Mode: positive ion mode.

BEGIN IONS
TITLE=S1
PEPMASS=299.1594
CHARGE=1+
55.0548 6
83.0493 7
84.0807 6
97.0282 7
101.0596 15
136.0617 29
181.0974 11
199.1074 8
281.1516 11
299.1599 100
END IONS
Composition C14H23N2O5+; not identified further. This scan alone may not settle the call. RT = 0.5 min.
Peak formulas, by exact mass: 299.1599 C14H23N2O5+ (precursor) | 199.1074 C9H15N2O3+ | 181.0974 C9H13N2O2+ | 101.0596 C5H9O2+ | 97.0282 C5H5O2+ | 84.0807 C5H10N+ | 83.0493 C5H7O+ | 55.0548 C4H7+

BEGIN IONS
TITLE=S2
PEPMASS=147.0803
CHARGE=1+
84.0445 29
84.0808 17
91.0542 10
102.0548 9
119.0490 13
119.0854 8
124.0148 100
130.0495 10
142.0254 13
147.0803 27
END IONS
Neutral losses: C2H4 to 119.0490. By mass alone: 119.0854 C9H11+, 91.0542 C7H7+, 84.0808 C5H10N+. RT = 0.5 min

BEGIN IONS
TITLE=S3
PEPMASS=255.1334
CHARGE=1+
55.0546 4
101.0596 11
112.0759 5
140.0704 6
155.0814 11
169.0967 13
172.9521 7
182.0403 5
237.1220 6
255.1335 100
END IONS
Composition C12H19N2O4+; not identified further. This scan alone may not settle the call. RT = 0.5 min.
Peak formulas, by exact mass: 255.1335 C12H19N2O4+ (precursor) | 169.0967 C8H13N2O2+ (loss of C4H6O2) | 155.0814 C7H11N2O2+ | 140.0704 C7H10NO2+ | 112.0759 C6H10NO+ | 101.0596 C5H9O2+ | 55.0546 C4H7+

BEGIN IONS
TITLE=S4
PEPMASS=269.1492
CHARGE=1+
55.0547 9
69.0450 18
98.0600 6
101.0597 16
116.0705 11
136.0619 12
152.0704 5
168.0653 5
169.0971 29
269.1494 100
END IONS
Tentative composition C13H21N2O4+. This scan alone may not settle the call. RT = 0.5 min.
Peak formulas, by exact mass: 269.1494 C13H21N2O4+ (precursor) | 169.0971 C8H13N2O2+ | 168.0653 C8H10NO3+ | 152.0704 C8H10NO2+ | 116.0705 C5H10NO2+ | 101.0597 C5H9O2+ | 98.0600 C5H8NO+ | 69.0450 C3H5N2+ | 55.0547 C4H7+

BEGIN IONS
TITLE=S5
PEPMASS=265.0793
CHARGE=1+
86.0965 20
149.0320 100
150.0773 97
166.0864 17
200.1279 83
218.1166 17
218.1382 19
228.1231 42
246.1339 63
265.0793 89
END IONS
[M+Na]+ of C10H14N2O5, probably Thymidine, Cc1cn(C2CC(O)C(CO)O2)c(=O)[nH]c1=O. RT = 0.5 min

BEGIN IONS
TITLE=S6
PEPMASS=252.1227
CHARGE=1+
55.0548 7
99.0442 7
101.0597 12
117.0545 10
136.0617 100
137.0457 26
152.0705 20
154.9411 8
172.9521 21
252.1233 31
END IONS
Tentative composition C13H18NO4+. This scan alone may not settle the call. RT = 0.5 min

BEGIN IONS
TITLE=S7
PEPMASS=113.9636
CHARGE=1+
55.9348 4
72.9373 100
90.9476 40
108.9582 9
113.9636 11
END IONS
Likely iron adduct ion: FeC2H4NO+. RT = 0.5 min

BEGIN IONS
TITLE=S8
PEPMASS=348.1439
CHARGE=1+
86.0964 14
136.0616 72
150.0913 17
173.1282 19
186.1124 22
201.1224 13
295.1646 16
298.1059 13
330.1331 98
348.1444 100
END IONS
Tentative composition C18H22NO6+. RT = 0.5 min.
Peak formulas, by exact mass: 348.1444 C18H22NO6+ (precursor) | 330.1331 C18H20NO5+ (loss of H2O) | 186.1124 C9H16NO3+ | 150.0913 C9H12NO+ | 86.0964 C5H12N+

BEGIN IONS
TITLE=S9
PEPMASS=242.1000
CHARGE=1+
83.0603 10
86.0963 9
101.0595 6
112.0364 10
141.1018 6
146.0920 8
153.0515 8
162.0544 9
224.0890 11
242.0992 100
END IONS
[M+Na]+ of C9H17NO5; best candidate, uncertain: pantothenic acid, CC(C)(CO)C(O)C(=O)NCCC(=O)O. This scan alone may not settle the call. RT = 0.5 min.
Peak formulas, by exact mass: 242.0992 C9H17NNaO5+ (precursor) | 224.0890 C9H15NNaO4+ (loss of H2O) | 153.0515 C6H10NaO3+ (loss of C3H7NO2) | 112.0364 C3H7NNaO2+ | 101.0595 C5H9O2+ | 86.0963 C5H12N+
Possible structures for C9H17NO5 [M+Na]+ (probability): pantothenic acid, CC(C)(CO)C(O)C(=O)NCCC(=O)O, p=0.51 | something else, p=0.49

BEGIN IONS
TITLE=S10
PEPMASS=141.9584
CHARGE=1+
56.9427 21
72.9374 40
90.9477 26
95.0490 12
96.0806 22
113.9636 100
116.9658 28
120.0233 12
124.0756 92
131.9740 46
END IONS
Likely iron adduct ion: FeC3H4NO2+. RT = 0.5 min

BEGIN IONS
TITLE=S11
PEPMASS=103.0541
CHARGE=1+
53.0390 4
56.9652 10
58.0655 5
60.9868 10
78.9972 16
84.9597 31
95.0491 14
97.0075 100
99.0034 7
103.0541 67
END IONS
Composition C8H7+; not identified further. May be an in-source fragment. Some main peaks are unassigned, so the spectrum may be mixed. RT = 0.5 min

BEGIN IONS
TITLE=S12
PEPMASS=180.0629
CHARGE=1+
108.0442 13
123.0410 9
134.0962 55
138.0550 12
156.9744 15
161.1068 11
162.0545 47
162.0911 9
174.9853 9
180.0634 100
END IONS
Composition C7H11NNaO3+; not identified further. Another ion of the same compound would help confirm this. RT = 0.5 min

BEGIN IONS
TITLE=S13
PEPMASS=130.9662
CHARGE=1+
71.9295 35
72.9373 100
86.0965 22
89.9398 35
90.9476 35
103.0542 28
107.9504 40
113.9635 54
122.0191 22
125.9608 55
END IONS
Likely iron adduct ion: FeC2H5NO2+. RT = 0.6 min

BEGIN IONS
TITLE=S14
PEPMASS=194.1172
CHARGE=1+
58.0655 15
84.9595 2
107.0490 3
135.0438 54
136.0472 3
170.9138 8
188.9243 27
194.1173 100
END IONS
Tentatively (4-carboxyphenyl)methyl-trimethylazanium, C[N+](C)(C)Cc1ccc(C(=O)O)cc1 or a related isomer (C11H16NO2, [M]+). Likely class: Benzene and substituted derivatives. RT = 0.6 min.
Peak formulas, by exact mass: 194.1173 C11H16NO2+ (precursor) | 135.0438 C8H7O2+ (loss of C3H9N) | 107.0490 C7H7O+ (loss of C4H9NO) | 58.0655 C3H8N+
Possible structures for C11H16NO2 [M]+ (probability): (4-carboxyphenyl)methyl-trimethylazanium, C[N+](C)(C)Cc1ccc(C(=O)O)cc1, p=0.39 | (3-carboxyphenyl)methyl-trimethylazanium, C[N+](C)(C)Cc1cccc(C(=O)O)c1, p=0.03 | something else, p=0.58

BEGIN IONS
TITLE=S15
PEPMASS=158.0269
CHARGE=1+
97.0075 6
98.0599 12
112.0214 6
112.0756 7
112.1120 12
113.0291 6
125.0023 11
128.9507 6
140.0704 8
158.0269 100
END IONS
Tentative composition C6H8NO2S+. This spectrum alone may not be enough to confirm it. RT = 0.6 min

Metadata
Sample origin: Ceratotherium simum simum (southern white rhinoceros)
Acquired on: Q Exactive
Material: feces
Method: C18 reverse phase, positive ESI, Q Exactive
Health: healthy
Extract: methanol-water (1:1)
Sex: female
Setting: zoo
Latitude and longitude as deposited: 32.88 N, 117.23 W
Title: SD Zoo - Rhino fecal samples 2019
